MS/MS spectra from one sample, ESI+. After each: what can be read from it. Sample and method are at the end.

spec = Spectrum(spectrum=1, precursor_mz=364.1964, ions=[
    (98.9750, 2),
    (119.0354, 3),
    (120.0805, 4),
    (123.0804, 2),
    (123.1192, 2),
    (135.0281, 4),
    (136.0614, 100, "C5H6N5+"),
    (137.0646, 8),
    (147.1171, 2),
    (152.0554, 31, "C5H6N5O+"),
    (153.0395, 4),
    (153.0566, 3),
    (182.0941, 5),
    (201.0997, 3),
    (211.0678, 4),
    (346.1862, 16, "C17H24N5O3+ loss of H2O"),
    (347.1826, 4),
    (364.1989, 31, "C17H26N5O4+ precursor")
])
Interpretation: Ion formula probably C17H26N5O4+. Elutes at 3.5 min.

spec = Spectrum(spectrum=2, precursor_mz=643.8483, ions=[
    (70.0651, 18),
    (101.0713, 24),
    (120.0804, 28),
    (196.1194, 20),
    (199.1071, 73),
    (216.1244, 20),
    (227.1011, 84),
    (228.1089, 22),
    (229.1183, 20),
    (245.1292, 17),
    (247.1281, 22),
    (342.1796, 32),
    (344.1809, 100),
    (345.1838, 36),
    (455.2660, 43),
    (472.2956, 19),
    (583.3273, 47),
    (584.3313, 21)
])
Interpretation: Fragments with one fitting formula: 120.0804 C8H10N+, 101.0713 C4H9N2O+, 70.0651 C4H8N+. Often a marker: 120.0804 (phenylalanine immonium), 70.0651 (proline immonium); isomers are possible. Elutes at 3.6 min.

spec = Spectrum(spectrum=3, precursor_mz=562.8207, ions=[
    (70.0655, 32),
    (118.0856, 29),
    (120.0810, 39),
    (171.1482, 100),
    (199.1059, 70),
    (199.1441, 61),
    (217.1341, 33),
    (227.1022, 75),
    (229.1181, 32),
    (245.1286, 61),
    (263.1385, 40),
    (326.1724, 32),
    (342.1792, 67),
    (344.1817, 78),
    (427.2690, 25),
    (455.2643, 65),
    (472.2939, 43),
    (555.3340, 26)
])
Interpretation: Fragments with one fitting formula: 120.0810 C8H10N+, 118.0856 C5H12NO2+, 70.0655 C4H8N+. Often a marker: 120.0810 (phenylalanine immonium), 70.0655 (proline immonium); isomers are possible. Elutes at 3.6 min.

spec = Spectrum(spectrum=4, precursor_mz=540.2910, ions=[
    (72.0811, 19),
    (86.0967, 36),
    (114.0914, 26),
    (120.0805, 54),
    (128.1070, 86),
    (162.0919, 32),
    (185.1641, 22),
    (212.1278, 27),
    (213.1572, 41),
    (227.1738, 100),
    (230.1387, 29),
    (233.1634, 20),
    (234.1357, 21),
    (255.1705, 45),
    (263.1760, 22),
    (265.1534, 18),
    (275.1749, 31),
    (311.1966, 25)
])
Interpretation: Fragments with one fitting formula: 120.0805 C8H10N+, 86.0967 C5H12N+, 72.0811 C4H10N+. Often a marker: 120.0805 (phenylalanine immonium), 86.0967 (leucine or isoleucine immonium); isomers are possible. Elutes at 3.6 min.

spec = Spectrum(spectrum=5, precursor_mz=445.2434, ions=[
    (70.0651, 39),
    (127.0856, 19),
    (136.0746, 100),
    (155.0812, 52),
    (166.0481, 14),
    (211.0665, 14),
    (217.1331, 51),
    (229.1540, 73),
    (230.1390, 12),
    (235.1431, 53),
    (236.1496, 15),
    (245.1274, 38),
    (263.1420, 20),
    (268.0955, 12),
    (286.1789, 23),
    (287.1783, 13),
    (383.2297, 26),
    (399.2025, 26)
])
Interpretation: Ranked ion formulas (unconfirmed): C23H33N4O5+ 0.13. Mass differences fit C2H6O to 399.2025. Fragments with one fitting formula: 70.0651 C4H8N+. Often a marker: 70.0651 (proline immonium); isomers are possible. Elutes at 3.6 min.

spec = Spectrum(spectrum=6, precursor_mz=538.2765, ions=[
    (86.0954, 18, "C5H12N+"),
    (116.0699, 33, "C5H10NO2+"),
    (120.0803, 45, "C8H10N+"),
    (128.1077, 20, "C7H14NO+"),
    (162.0911, 100, "C10H12NO+"),
    (212.1289, 18, "C11H18NO3+"),
    (227.1745, 35, "C12H23N2O2+"),
    (229.1538, 15, "C11H21N2O3+"),
    (233.1655, 21, "C14H21N2O+"),
    (255.1702, 14, "C13H23N2O3+"),
    (261.1584, 14, "C15H21N2O2+"),
    (264.1217, 16, "C14H18NO4+"),
    (275.1756, 62, "C16H23N2O2+"),
    (276.1809, 14),
    (282.1326, 12, "C14H20NO5+"),
    (303.1706, 24, "C17H23N2O3+"),
    (359.1967, 22),
    (368.1123, 12)
])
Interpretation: Ion formula probably C26H40N3O9+. Elutes at 3.7 min.
Structure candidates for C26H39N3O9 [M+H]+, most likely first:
0.12 CC(C)CC(NC(=O)C(Cc1ccccc1)NCC(=O)C(O)C(O)C(O)CO)C(=O)N1CCCC1C(=O)O (in silico)
0.88 not listed

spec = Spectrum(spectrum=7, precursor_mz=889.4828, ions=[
    (70.0648, 5, "C4H8N+"),
    (155.0797, 7),
    (217.1328, 19, "C13H17N2O+"),
    (229.1530, 19, "C11H21N2O3+"),
    (235.1445, 5, "C13H19N2O2+"),
    (245.1288, 10),
    (270.1457, 8),
    (286.1735, 9),
    (360.1924, 9),
    (383.2284, 100),
    (384.2329, 33),
    (399.2039, 9),
    (530.2997, 5),
    (627.3499, 44),
    (628.3574, 19),
    (629.3535, 5),
    (887.4524, 5),
    (889.4835, 36, "C46H65N8O10+ precursor")
])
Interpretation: [M+H]+ of C46H64N8O10; a weak lead is CCC(C)C(NC(=O)C1CCCN1C(=O)CNC(=O)C1CCCN1C(=O)C(Cc1ccccc1)NC(=O)C1CCCN1C(=O)C(Cc1ccc(O)cc1)NC(=O)C(N)C(C)C)C(=O)O or something close to it. Likely class: Carboxylic acids and derivatives. Elutes at 3.7 min.
Structure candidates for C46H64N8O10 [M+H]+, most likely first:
0.38 CCC(C)C(NC(=O)C1CCCN1C(=O)CNC(=O)C1CCCN1C(=O)C(Cc1ccccc1)NC(=O)C1CCCN1C(=O)C(Cc1ccc(O)cc1)NC(=O)C(N)C(C)C)C(=O)O
0.62 not listed

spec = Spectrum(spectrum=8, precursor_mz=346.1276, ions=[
    (109.1018, 4),
    (124.0840, 3),
    (136.0609, 4),
    (138.0508, 3),
    (174.0721, 3),
    (191.0450, 3),
    (195.1391, 3),
    (211.0614, 3),
    (212.1085, 3),
    (239.0333, 3),
    (240.0653, 3),
    (254.0820, 10, "C15H12NO3+ loss of C3H8O3"),
    (282.0758, 47, "C16H12NO4+ loss of C2H8O2"),
    (283.0789, 14),
    (298.0718, 10, "C16H12NO5+ loss of C2H8O"),
    (299.0779, 7),
    (300.0868, 100, "C16H14NO5+ loss of C2H6O"),
    (301.0894, 23)
])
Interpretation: Likely formula C18H19NO6 ([M+H]+, ion C18H20NO6+). Elutes at 3.7 min.

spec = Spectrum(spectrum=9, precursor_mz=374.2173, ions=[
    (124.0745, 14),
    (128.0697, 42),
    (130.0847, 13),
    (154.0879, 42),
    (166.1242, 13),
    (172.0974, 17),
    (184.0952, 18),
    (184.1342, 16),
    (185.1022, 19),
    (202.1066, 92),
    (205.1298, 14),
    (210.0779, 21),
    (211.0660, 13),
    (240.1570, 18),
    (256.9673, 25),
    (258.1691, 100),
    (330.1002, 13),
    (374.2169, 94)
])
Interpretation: Unknown. Elutes at 3.8 min.

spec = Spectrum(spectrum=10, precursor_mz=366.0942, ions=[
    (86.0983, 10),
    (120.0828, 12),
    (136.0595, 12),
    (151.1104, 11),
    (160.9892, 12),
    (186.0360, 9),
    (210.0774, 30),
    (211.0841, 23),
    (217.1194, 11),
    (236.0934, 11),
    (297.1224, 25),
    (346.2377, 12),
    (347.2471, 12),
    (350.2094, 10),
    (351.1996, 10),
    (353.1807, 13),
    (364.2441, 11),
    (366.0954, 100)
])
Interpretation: Not annotated. Elutes at 3.9 min.

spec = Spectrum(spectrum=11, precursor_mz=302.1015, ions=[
    (98.9735, 8),
    (109.0784, 6),
    (152.0185, 5),
    (159.0663, 11),
    (160.9912, 14),
    (172.0766, 15),
    (179.0011, 14),
    (185.0799, 9),
    (201.0747, 6),
    (202.0866, 33, "C12H12NO2+"),
    (203.0887, 9),
    (210.0892, 6, "C14H12NO+ loss of C2H4O4"),
    (213.8776, 6),
    (228.1050, 5),
    (240.0692, 5),
    (266.1555, 7),
    (284.0918, 100, "C16H14NO4+ loss of H2O"),
    (285.1003, 9)
])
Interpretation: Likely formula C16H15NO5 ([M+H]+, ion C16H16NO5+). Elutes at 3.9 min.

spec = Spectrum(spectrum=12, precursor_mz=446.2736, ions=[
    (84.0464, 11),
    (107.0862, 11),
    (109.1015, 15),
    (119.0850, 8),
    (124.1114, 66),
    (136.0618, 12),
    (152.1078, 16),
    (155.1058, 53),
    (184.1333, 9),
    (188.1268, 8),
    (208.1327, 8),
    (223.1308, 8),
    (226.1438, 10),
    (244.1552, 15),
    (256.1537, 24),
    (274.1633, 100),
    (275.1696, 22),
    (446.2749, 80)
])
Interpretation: Ranked ion formulas (unconfirmed): C22H40NO8+ 0.83. Top candidate: [M+H]+ of C22H39NO8. If C22H40NO8+: peaks explained: 274.1633 C13H24NO5+, 256.1537 C13H22NO4+, 244.1552 C12H22NO4+, 226.1438 C12H20NO3+, 223.1308 C13H19O3+, 208.1327 C12H18NO2+, 188.1268 C9H18NO3+, 184.1333 C10H18NO2+, 155.1058 C9H15O2+, 124.1114 C8H14N+, 119.0850 C9H11+, 109.1015 C8H13+, 107.0862 C8H11+. Elutes at 4.0 min.

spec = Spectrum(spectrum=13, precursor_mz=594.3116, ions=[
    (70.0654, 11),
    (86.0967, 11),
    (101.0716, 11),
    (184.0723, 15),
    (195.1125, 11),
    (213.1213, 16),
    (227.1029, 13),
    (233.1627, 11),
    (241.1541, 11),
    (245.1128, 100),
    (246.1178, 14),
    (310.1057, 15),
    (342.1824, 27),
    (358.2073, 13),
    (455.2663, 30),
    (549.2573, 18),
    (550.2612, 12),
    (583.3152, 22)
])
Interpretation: Fragments with one fitting formula: 101.0716 C4H9N2O+, 86.0967 C5H12N+, 70.0654 C4H8N+. Elutes at 4.0 min.

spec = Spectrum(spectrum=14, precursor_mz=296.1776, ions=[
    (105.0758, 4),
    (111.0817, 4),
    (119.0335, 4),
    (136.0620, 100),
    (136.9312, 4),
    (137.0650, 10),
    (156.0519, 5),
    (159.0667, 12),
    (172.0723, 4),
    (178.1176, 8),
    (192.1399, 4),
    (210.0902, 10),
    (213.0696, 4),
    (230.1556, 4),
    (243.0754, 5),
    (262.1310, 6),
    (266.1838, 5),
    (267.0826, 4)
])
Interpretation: Ranked ion formulas (unconfirmed): C15H26N3OS+ 0.13. Elutes at 4.1 min.

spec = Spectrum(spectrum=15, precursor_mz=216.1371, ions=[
    (72.9389, 1),
    (98.9759, 5),
    (105.0695, 2),
    (109.1005, 3),
    (114.9467, 2),
    (130.0645, 3),
    (132.9572, 5),
    (132.9812, 1),
    (142.9529, 4),
    (158.0593, 3),
    (159.0672, 91),
    (160.0717, 9),
    (162.0977, 2),
    (172.0746, 16, "C11H10NO+ loss of C3H8"),
    (173.0803, 8),
    (185.0777, 5),
    (186.0874, 2),
    (216.1374, 100, "C14H18NO+ precursor")
])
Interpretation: [M+H]+ of C14H17NO; best candidate, uncertain: Pseudane V, CCCCCc1cc(=O)c2ccccc2[nH]1. Likely class: Quinolines and derivatives. This scan alone may not settle the call. Elutes at 4.2 min.
Structure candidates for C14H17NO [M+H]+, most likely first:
0.55 Pseudane V, CCCCCc1cc(=O)c2ccccc2[nH]1
0.07 2-isopentylquinoline-4-one, CC(C)CCc1cc(=O)c2ccccc2[nH]1
0.38 not listed

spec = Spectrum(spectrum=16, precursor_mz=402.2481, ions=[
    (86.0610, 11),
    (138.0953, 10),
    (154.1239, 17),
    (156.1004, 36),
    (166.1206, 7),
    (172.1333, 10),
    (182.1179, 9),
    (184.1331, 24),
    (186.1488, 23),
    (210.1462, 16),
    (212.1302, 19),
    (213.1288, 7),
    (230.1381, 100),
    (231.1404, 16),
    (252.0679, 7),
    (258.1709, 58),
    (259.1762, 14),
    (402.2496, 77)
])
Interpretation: Ranked ion formulas (unconfirmed): C20H36NO7+ 0.54. If C20H36NO7+: fragment formulas: 258.1709 C13H24NO4+, 230.1381 C11H20NO4+, 210.1462 C12H20NO2+, 186.1488 C10H20NO2+, 184.1331 C10H18NO2+, 182.1179 C10H16NO2+, 172.1333 C9H18NO2+, 166.1206 C10H16NO+, 156.1004 C8H14NO2+. Elutes at 4.2 min.

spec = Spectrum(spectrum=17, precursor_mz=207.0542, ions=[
    (70.9968, 5),
    (98.9750, 5),
    (102.0312, 5),
    (104.0582, 4),
    (104.9934, 4),
    (107.0505, 3),
    (125.0407, 5),
    (129.0454, 3),
    (131.0420, 4),
    (132.9993, 4),
    (149.0681, 7),
    (151.0367, 4),
    (152.0490, 31, "C11H6N+ loss of C2HNO"),
    (153.0451, 17),
    (170.0615, 6),
    (179.0597, 100, "C12H7N2+ loss of CO"),
    (180.0611, 5),
    (207.0518, 9)
])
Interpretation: [M+H-H2O]+ of C13H8N2O2; best candidate, uncertain: phenazine-1-carboxylic acid, O=C(O)c1cccc2nc3ccccc3nc12. This scan alone may not settle the call. Elutes at 4.3 min.
Structure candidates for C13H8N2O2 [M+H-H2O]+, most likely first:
0.63 phenazine-1-carboxylic acid, O=C(O)c1cccc2nc3ccccc3nc12
0.09 phenazin-1-yl formate, O=COc1cccc2nc3ccccc3nc12
0.28 not listed

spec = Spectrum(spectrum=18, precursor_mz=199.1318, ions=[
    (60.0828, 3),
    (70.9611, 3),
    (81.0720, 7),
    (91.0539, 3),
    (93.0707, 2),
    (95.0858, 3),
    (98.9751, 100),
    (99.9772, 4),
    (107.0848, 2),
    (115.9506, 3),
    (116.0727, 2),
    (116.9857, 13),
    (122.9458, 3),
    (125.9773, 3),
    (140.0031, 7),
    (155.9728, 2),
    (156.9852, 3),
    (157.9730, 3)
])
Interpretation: Ion formula probably C11H19O3+. This spectrum alone may not be enough to confirm it. Much of the strong signal is not assigned to this ion. Elutes at 4.3 min.

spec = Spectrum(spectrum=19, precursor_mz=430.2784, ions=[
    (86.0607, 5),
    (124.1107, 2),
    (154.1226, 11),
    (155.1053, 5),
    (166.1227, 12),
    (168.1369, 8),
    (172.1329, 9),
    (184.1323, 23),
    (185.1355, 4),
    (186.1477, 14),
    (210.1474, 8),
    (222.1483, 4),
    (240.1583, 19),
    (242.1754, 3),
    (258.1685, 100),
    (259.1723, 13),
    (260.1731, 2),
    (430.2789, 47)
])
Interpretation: Ranked ion formulas (unconfirmed): C22H40NO7+ 0.66. If C22H40NO7+: assigned ions: 258.1685 C13H24NO4+, 240.1583 C13H22NO3+, 222.1483 C13H20NO2+, 210.1474 C12H20NO2+, 186.1477 C10H20NO2+, 184.1323 C10H18NO2+, 172.1329 C9H18NO2+, 168.1369 C10H18NO+, 166.1227 C10H16NO+, 155.1053 C9H15O2+, 154.1226 C9H16NO+. Elutes at 4.3 min.

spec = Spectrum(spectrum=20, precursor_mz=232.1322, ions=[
    (104.0551, 2),
    (116.0490, 5, "C8H6N+"),
    (130.0639, 4, "C9H8N+"),
    (144.0446, 16, "C9H6NO+ loss of C5H12O"),
    (147.0868, 2),
    (158.0602, 11, "C10H8NO+ loss of C4H10O"),
    (159.0674, 100),
    (160.0705, 13),
    (161.0864, 2),
    (162.0539, 18, "C9H8NO2+ loss of C5H10"),
    (163.0592, 3),
    (172.0755, 23, "C11H10NO+ loss of C3H8O"),
    (173.0796, 7),
    (174.0551, 3),
    (175.0626, 7),
    (186.0902, 35, "C12H12NO+ loss of C2H6O"),
    (187.0943, 5),
    (232.1318, 81, "C14H18NO2+ precursor")
])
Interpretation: [M+H]+ of C14H17NO2; best candidate, uncertain: 1-hydroxy-2-pentylquinolin-4-one, CCCCCc1cc(=O)c2ccccc2n1O. Likely class: Quinolines and derivatives. Elutes at 4.4 min.
Structure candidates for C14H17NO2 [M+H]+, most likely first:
0.59 1-hydroxy-2-pentylquinolin-4-one, CCCCCc1cc(=O)c2ccccc2n1O
0.41 not listed

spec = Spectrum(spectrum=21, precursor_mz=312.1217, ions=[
    (135.0278, 7),
    (136.0611, 5, "C4H10NO4+"),
    (152.0567, 23),
    (153.0622, 4),
    (156.0795, 4, "C11H10N+"),
    (184.0769, 6),
    (185.0802, 4, "C9H13O4+"),
    (210.0921, 7, "C14H12NO+"),
    (212.0702, 42, "C13H10NO2+"),
    (225.0744, 6),
    (240.1010, 65, "C15H14NO2+ loss of C3H4O2"),
    (241.1044, 6),
    (266.0800, 28, "C16H12NO3+ loss of C2H6O"),
    (267.0808, 6),
    (280.1886, 5),
    (284.0906, 64, "C16H14NO4+ loss of C2H4"),
    (285.0933, 10),
    (312.1218, 100, "C18H18NO4+ precursor")
])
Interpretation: Likely formula C18H17NO4 ([M+H]+, ion C18H18NO4+). Elutes at 4.4 min.
Structure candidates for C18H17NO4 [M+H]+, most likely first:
0.10 CCOC(=O)c1oc2c(c1C)c(=O)n1c3c(cccc23)CCC1 (in silico)
0.90 not listed

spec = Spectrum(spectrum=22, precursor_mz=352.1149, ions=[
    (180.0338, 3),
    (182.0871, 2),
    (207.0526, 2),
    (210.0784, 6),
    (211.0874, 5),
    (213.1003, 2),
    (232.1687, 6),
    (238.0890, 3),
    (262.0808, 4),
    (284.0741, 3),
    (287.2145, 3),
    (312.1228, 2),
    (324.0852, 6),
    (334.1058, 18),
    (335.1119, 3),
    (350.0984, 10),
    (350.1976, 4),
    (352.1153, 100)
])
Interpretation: Ion formula probably C18H19NNaO5+. This scan alone may not settle the call. Elutes at 4.4 min.

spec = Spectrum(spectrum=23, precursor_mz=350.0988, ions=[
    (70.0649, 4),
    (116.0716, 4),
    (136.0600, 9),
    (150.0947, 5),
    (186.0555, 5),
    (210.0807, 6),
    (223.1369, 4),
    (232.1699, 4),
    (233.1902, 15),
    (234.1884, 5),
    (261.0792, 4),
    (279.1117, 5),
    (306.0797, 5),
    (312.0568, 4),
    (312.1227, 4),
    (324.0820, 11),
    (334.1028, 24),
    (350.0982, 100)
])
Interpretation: Ion formula probably C18H17NNaO5+. This scan alone may not settle the call. Elutes at 4.4 min.

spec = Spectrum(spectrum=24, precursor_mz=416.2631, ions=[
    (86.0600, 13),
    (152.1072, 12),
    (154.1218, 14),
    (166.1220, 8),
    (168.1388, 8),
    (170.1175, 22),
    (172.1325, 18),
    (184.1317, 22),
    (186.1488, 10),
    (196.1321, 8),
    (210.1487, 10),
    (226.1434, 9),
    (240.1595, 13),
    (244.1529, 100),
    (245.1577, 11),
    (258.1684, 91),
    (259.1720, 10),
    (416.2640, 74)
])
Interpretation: Ranked ion formulas (unconfirmed): C21H38NO7+ 0.66. If C21H38NO7+: fragment formulas: 258.1684 C13H24NO4+, 244.1529 C12H22NO4+, 240.1595 C13H22NO3+, 226.1434 C12H20NO3+, 210.1487 C12H20NO2+, 196.1321 C11H18NO2+, 186.1488 C10H20NO2+, 184.1317 C10H18NO2+, 172.1325 C9H18NO2+, 170.1175 C9H16NO2+, 168.1388 C10H18NO+, 166.1220 C10H16NO+, 154.1218 C9H16NO+, 152.1072 C9H14NO+. Elutes at 4.5 min.

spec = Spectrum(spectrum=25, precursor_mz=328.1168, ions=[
    (198.0908, 3),
    (226.0849, 1),
    (240.0638, 2),
    (254.0810, 1),
    (282.0751, 100, "C16H12NO4+ loss of C2H6O"),
    (283.0786, 12),
    (284.0899, 11, "C16H14NO4+ loss of C2H4O"),
    (300.0859, 4, "C16H14NO5+ loss of C2H4")
])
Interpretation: Likely formula C18H17NO5 ([M+H]+, ion C18H18NO5+). Elutes at 4.5 min.

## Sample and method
Sample origin: Pseudomonas aeruginosa
MS platform: impact
Medium: Soothill artificial sputum medium
Setting: static 24-well plate, 37 C
Time: 72 h
Porcine gastric mucin % w/v: 0.5
Strain: PAO1
Title: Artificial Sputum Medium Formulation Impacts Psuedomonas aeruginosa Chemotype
